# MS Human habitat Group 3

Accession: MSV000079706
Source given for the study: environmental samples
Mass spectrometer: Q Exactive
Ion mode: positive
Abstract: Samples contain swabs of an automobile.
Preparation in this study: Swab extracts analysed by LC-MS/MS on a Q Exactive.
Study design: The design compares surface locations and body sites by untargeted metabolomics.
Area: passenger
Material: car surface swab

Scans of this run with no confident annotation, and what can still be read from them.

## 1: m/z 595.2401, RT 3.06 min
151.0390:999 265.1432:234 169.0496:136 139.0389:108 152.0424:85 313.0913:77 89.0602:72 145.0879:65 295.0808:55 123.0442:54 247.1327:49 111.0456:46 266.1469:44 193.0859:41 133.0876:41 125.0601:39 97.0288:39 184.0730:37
Tentative composition C29H39O13+.
Annotated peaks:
- 89.0602 C4H9O2+
- 123.0442 C7H7O2+
- 139.0389 C7H7O3+
- 151.0390 C8H7O3+
- 169.0496 C8H9O4+
- 193.0859 C11H13O3+
- 247.1327 C15H19O3+
- 265.1432 C15H21O4+
- 295.0808 C14H15O7+
- 313.0913 C14H17O8+

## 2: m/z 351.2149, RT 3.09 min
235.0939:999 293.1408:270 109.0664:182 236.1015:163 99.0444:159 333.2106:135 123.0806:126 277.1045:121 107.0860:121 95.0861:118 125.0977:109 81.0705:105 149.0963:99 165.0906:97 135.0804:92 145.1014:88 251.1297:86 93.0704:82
Small ions: 149.0963 C10H13O+, 145.1014 C11H13+, 107.0860 C8H11+, 99.0444 C5H7O2+, 95.0861 C7H11+, 93.0704 C7H9+, 81.0705 C6H9+.

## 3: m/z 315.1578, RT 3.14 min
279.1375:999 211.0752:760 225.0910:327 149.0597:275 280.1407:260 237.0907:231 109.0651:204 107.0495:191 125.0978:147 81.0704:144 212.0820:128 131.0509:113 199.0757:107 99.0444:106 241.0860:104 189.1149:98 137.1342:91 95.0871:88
C19H23O4+; most likely C19H22O4 as [M+H]+. No structure assigned.
Annotated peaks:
- 81.0704 C6H9+
- 99.0444 C5H7O2+
- 107.0495 C7H7O+
- 109.0651 C7H9O+
- 149.0597 C9H9O2+
- 199.0757 C13H11O2+
- 211.0752 C14H11O2+
- 225.0910 C15H13O2+ (C4H10O2 lost)
- 237.0907 C16H13O2+ (C3H10O2 lost)
- 241.0860 C15H13O3+ (C4H10O lost)
- 279.1375 C19H19O2+ (2 H2O lost)
Candidates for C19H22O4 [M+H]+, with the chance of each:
- Oc1ccc2cc1Oc1ccc(cc1)CCC(O)CC(O)CC2 0.18
- Oc1ccc2cc1Oc1ccc(cc1)CCCCC(O)C(O)C2 (in silico) 0.05
- not listed 0.77

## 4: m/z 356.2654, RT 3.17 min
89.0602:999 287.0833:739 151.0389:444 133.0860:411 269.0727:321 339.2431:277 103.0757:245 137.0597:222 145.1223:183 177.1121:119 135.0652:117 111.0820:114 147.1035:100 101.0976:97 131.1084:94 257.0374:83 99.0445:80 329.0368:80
Tentatively CCCCOCCOCCOCCOCCOCCOCCO (C16H34O7, [M+NH4]+). Class: Organooxygen compounds. A better scan would help confirm this.
Annotated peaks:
- 89.0602 C4H9O2+
- 99.0445 C5H7O2+
- 103.0757 C5H11O2+
- 135.0652 C5H11O4+
- 137.0597 C8H9O2+
- 145.1223 C8H17O2+
- 177.1121 C8H17O4+
Candidates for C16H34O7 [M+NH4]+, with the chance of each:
- CCCCOCCOCCOCCOCCOCCOCCO 0.57
- CC(C)COCCOCCOCCOCCOCCOCCO 0.03
- not listed 0.40

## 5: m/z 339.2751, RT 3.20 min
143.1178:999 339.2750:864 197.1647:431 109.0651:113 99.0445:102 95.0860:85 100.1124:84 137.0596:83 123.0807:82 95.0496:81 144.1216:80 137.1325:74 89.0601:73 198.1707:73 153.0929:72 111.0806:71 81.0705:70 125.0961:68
C18H35N4O2+; most likely C18H34N4O2 as [M+H]+. No structure assigned.
Annotated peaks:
- 81.0705 C6H9+
- 95.0496 C6H7O+
- 95.0860 C7H11+
- 99.0445 C5H7O2+
- 100.1124 C6H14N+
- 109.0651 C7H9O+
- 111.0806 C7H11O+
- 137.0596 C8H9O2+
- 137.1325 C10H17+
- 143.1178 C7H15N2O+
- 197.1647 C11H21N2O+
- 339.2750 precursor
Candidates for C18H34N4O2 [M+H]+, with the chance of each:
- CC1(C)CC(N=C=O)CC(C)(CNC(=O)NCCCCCCN)C1 (in silico) 0.20
- not listed 0.80

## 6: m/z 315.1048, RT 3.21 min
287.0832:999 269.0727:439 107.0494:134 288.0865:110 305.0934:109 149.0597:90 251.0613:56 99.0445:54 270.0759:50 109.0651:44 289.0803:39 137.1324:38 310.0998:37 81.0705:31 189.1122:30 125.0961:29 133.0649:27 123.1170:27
Reads as metal adduct ion.

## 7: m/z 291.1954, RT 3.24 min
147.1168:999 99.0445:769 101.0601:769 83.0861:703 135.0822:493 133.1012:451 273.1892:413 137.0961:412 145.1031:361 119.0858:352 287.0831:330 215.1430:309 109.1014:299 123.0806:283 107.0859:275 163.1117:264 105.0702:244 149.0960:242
C18H27O3+; most likely C18H26O3 as [M+H]+. No structure assigned.
Annotated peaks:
- 83.0861 C6H11+
- 99.0445 C5H7O2+
- 101.0601 C5H9O2+
- 105.0702 C8H9+
- 107.0859 C8H11+
- 109.1014 C8H13+
- 119.0858 C9H11+
- 137.0961 C9H13O+
- 147.1168 C11H15+
- 149.0960 C10H13O+
- 163.1117 C11H15O+
- 215.1430 C15H19O+ (C3H8O2 lost)

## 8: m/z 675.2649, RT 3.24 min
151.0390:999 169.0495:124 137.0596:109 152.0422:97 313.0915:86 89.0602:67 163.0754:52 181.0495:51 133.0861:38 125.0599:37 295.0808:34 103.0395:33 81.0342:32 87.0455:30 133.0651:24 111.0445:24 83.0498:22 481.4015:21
[M+H]+ of C34H42O14; a weak lead is COc1cc(CC(CO)C(CO)Cc2ccc(OC3OC(COC(=O)c4ccc(O)c(OC)c4)C(O)C(O)C3O)c(OC)c2)ccc1O or something close to it. Class: Lignan glycosides.
Annotated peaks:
- 89.0602 C4H9O2+
- 137.0596 C8H9O2+
- 151.0390 C8H7O3+
- 163.0754 C10H11O2+
- 169.0495 C8H9O4+
- 181.0495 C9H9O4+
- 313.0915 C14H17O8+
Candidates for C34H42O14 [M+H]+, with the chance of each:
- COc1cc(CC(CO)C(CO)Cc2ccc(OC3OC(COC(=O)c4ccc(O)c(OC)c4)C(O)C(O)C3O)c(OC)c2)ccc1O 0.41
- not listed 0.59

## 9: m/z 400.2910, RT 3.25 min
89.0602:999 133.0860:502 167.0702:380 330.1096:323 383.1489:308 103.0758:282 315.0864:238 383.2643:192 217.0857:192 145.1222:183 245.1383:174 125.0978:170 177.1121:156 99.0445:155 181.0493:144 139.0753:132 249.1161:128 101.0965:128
[M+NH4]+ of C18H38O8; a weak lead is CCCCOCCOCCOCCOCCOCCOCCOCCO or something close to it.
Annotated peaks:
- 89.0602 C4H9O2+
- 99.0445 C5H7O2+
- 101.0965 C6H13O+
- 103.0758 C5H11O2+
- 139.0753 C8H11O2+
- 145.1222 C8H17O2+
- 167.0702 C9H11O3+
- 177.1121 C8H17O4+
- 383.2643 C18H39O8+ (NH3 lost)
Candidates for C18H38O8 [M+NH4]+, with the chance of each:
- CCCCOCCOCCOCCOCCOCCOCCOCCO 0.36
- not listed 0.64

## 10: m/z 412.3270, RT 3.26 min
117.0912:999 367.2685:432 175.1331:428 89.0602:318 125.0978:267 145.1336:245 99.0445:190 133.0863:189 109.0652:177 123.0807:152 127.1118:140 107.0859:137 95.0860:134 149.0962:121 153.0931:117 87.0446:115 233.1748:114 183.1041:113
Tentative composition C20H46NO7+.
Annotated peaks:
- 87.0446 C4H7O2+
- 89.0602 C4H9O2+
- 95.0860 C7H11+
- 99.0445 C5H7O2+
- 107.0859 C8H11+
- 109.0652 C7H9O+
- 117.0912 C6H13O2+
- 127.1118 C8H15O+
- 149.0962 C10H13O+
- 175.1331 C9H19O3+
- 367.2685 C18H39O7+ (C2H7N lost)
Candidates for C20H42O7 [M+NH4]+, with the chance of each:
- CCOCC(C)OCC(C)OCC(C)OCC(C)OCC(C)OCC(C)O 0.21
- CCOC(C)COC(C)COC(C)COC(C)COC(C)COC(C)CO 0.09
- not listed 0.70

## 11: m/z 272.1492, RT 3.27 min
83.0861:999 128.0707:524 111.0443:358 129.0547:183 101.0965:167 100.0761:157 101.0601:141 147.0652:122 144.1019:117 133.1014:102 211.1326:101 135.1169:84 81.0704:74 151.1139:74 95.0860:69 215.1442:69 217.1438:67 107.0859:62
Tentative composition C13H22NO5+.
Annotated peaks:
- 81.0704 C6H9+
- 83.0861 C6H11+
- 95.0860 C7H11+
- 100.0761 C5H10NO+
- 101.0601 C5H9O2+
- 101.0965 C6H13O+
- 107.0859 C8H11+
- 111.0443 C6H7O2+
- 128.0707 C6H10NO2+
- 129.0547 C6H9O3+
- 135.1169 C10H15+
- 144.1019 C7H14NO2+
- 147.0652 C6H11O4+
- 211.1326 C12H19O3+ (CH3NO2 lost)
- 217.1438 C11H21O4+ (C2HNO lost)

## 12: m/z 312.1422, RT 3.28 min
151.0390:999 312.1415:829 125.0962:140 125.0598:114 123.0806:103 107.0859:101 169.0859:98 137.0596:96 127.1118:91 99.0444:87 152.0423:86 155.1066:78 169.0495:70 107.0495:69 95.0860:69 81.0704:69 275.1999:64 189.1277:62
Small ions: 127.1118 C8H15O+, 125.0598 C7H9O2+, 107.0859 C8H11+, 107.0495 C7H7O+, 99.0444 C5H7O2+, 95.0860 C7H11+, 81.0704 C6H9+.

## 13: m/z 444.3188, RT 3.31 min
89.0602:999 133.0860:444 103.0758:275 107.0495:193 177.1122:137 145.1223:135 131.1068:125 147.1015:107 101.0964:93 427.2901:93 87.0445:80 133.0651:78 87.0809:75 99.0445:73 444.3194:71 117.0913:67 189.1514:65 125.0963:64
C20H46NO9+; most likely C20H42O9 as [M+NH4]+. No structure assigned.
Annotated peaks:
- 87.0445 C4H7O2+
- 87.0809 C5H11O+
- 89.0602 C4H9O2+
- 99.0445 C5H7O2+
- 101.0964 C6H13O+
- 103.0758 C5H11O2+
- 107.0495 C7H7O+
- 117.0913 C6H13O2+
- 131.1068 C7H15O2+
- 133.0651 C9H9O+
- 145.1223 C8H17O2+
- 147.1015 C7H15O3+
- 177.1122 C8H17O4+
- 427.2901 C20H43O9+ (NH3 lost)
- 444.3194 precursor

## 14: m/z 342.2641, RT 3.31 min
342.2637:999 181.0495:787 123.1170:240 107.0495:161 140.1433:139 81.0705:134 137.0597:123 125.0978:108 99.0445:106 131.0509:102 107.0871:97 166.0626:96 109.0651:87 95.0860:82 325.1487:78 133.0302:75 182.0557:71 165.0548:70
Tentative composition C19H36NO4+.
Annotated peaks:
- 81.0705 C6H9+
- 95.0860 C7H11+
- 99.0445 C5H7O2+
- 107.0495 C7H7O+
- 109.0651 C7H9O+
- 123.1170 C9H15+
- 137.0597 C8H9O2+
- 140.1433 C9H18N+
- 165.0548 C9H9O3+
- 166.0626 C9H10O3+•
- 342.2637 precursor

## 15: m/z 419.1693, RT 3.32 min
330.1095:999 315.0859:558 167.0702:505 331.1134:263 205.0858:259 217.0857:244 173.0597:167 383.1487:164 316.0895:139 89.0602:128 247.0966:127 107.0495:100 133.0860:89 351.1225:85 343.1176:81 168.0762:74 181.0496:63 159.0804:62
[M+H]+ of C22H26O8; probably syringaresinol, COc1cc(C2OCC3C(c4cc(OC)c(O)c(OC)c4)OCC23)cc(OC)c1O or a near isomer.
Annotated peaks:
- 89.0602 C4H9O2+
- 107.0495 C7H7O+
- 159.0804 C11H11O+
- 167.0702 C9H11O3+
- 173.0597 C11H9O2+
- 181.0496 C9H9O4+
- 205.0858 C12H13O3+
- 217.0857 C13H13O3+
- 247.0966 C14H15O4+
- 315.0859 C17H15O6+
- 330.1095 C18H18O6+•
- 343.1176 C19H19O6+ (C3H8O2 lost)
- 351.1225 C21H19O5+ (CH8O3 lost)
- 383.1487 C22H23O6+ (2 H2O lost)
Candidates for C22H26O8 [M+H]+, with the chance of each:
- syringaresinol, COc1cc(C2OCC3C(c4cc(OC)c(O)c(OC)c4)OCC23)cc(OC)c1O 0.33
- not listed 0.67

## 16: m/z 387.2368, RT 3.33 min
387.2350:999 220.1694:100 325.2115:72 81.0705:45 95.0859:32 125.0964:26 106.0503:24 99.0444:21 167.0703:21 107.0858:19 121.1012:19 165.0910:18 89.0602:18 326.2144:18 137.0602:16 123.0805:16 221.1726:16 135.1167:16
Small ions: 137.0602 C8H9O2+, 135.1167 C10H15+, 121.1012 C9H13+, 107.0858 C8H11+, 106.0503 C3H8NO3+, 99.0444 C5H7O2+, 95.0859 C7H11+, 89.0602 C4H9O2+, 81.0705 C6H9+.

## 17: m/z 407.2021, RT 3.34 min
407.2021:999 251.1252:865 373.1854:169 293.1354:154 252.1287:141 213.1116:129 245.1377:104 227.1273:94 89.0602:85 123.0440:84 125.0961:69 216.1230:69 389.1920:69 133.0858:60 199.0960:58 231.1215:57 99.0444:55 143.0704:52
Small ions: 143.0704 C7H11O3+, 123.0440 C7H7O2+, 99.0444 C5H7O2+, 89.0602 C4H9O2+.

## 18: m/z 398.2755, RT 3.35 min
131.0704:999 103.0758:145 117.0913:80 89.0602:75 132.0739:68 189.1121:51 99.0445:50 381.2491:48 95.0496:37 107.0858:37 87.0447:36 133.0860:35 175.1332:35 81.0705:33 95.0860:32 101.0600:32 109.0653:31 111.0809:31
Tentative composition C18H40NO8+.
Annotated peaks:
- 89.0602 C4H9O2+
- 99.0445 C5H7O2+
- 103.0758 C5H11O2+
- 117.0913 C6H13O2+
- 131.0704 C6H11O3+
- 189.1121 C9H17O4+
- 381.2491 C18H37O8+ (NH3 lost)

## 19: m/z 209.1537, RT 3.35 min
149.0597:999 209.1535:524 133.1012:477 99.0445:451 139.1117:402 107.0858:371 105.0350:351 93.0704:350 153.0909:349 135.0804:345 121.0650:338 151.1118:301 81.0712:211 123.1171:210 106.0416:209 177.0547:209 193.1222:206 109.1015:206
C13H21O2+; most likely C13H20O2 as [M+H]+. No structure assigned.
Annotated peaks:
- 93.0704 C7H9+
- 99.0445 C5H7O2+
- 106.0416 C7H6O+•
- 107.0858 C8H11+
- 109.1015 C8H13+
- 121.0650 C8H9O+ (C5H12O lost)
- 123.1171 C9H15+ (C4H6O2 lost)
- 135.0804 C9H11O+ (C4H10O lost)
- 139.1117 C9H15O+ (C4H6O lost)
- 151.1118 C10H15O+ (C3H6O lost)
- 153.0909 C9H13O2+ (C4H8 lost)
- 193.1222 C12H17O2+ (CH4 lost)
- 209.1535 precursor

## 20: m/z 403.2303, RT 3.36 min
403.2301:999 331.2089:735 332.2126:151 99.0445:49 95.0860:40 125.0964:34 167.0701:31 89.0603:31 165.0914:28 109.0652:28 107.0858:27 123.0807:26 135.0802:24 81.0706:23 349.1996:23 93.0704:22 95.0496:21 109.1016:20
C18H36NaO8+; most likely C18H36O8 as [M+Na]+. No structure assigned. A better scan would help confirm this.
Annotated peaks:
- 89.0603 C4H9O2+
- 95.0860 C7H11+
- 99.0445 C5H7O2+
- 167.0701 C9H11O3+
- 331.2089 C15H32NaO6+ (C3H4O2 lost)
- 403.2301 precursor
Candidates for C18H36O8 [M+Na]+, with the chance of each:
- CCC(C)COCCOCCOCCOCCOCCOCCC(=O)O 0.27
- CCCCCOCCOCCOCCOCCOCCOCCC(=O)O 0.24
- not listed 0.49

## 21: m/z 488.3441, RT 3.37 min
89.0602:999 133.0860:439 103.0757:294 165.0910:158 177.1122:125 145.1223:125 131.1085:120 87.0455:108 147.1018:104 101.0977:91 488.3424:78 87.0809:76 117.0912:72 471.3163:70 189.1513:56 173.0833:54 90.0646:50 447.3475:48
C22H50NO10+; most likely C22H46O10 as [M+NH4]+. No structure assigned.
Annotated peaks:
- 87.0809 C5H11O+
- 89.0602 C4H9O2+
- 103.0757 C5H11O2+
- 117.0912 C6H13O2+
- 145.1223 C8H17O2+
- 147.1018 C7H15O3+
- 165.0910 C10H13O2+
- 177.1122 C8H17O4+
- 471.3163 C22H47O10+ (NH3 lost)
- 488.3424 precursor
Candidates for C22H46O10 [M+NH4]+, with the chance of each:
- CCCOCCOCCOCCOCCOCCOCCOCCOCCOCCOC 0.31
- COCCOCCOCCOCCOCCOCCOCCOCCOCCOC(C)C 0.05
- not listed 0.64

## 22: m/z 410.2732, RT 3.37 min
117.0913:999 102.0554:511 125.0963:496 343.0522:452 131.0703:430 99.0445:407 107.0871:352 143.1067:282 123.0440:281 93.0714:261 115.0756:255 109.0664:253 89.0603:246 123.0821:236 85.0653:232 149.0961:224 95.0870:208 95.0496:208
Small ions: 143.1067 C8H15O2+, 131.0703 C6H11O3+, 123.0440 C7H7O2+, 117.0913 C6H13O2+, 115.0756 C6H11O2+, 102.0554 C4H8NO2+, 99.0445 C5H7O2+, 95.0496 C6H7O+, 89.0603 C4H9O2+, 85.0653 C5H9O+.

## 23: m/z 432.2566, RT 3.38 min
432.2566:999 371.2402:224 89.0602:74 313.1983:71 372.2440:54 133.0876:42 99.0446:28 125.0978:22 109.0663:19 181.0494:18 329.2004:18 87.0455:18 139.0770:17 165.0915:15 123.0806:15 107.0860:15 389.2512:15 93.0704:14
Small ions: 107.0860 C8H11+, 99.0446 C5H7O2+, 93.0704 C7H9+, 89.0602 C4H9O2+.

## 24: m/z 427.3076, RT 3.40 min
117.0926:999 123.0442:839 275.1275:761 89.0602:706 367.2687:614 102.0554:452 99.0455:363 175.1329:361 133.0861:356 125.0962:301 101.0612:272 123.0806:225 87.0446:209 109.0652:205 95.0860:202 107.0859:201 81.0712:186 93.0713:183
Small ions: 123.0442 C7H7O2+, 109.0652 C7H9O+, 107.0859 C8H11+, 102.0554 C4H8NO2+, 95.0860 C7H11+, 89.0602 C4H9O2+, 87.0446 C4H7O2+.

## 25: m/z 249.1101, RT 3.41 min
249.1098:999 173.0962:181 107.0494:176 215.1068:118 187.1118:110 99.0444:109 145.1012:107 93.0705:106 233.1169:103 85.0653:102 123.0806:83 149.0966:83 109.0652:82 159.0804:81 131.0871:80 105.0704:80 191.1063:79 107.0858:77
C12H18NaO4+; most likely C12H18O4 as [M+Na]+. No structure assigned. This ion alone may not settle the call.
Annotated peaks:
- 85.0653 C5H9O+
- 93.0705 C7H9+
- 99.0444 C5H7O2+
- 105.0704 C8H9+
- 107.0494 C7H7O+
- 107.0858 C8H11+
- 109.0652 C7H9O+
- 145.1012 C11H13+
- 149.0966 C10H13O+
- 159.0804 C11H11O+ (CH7NaO3 lost)
- 173.0962 C12H13O+ (H5NaO3 lost)
- 191.1063 C12H15O2+ (H3NaO2 lost)
- 249.1098 precursor
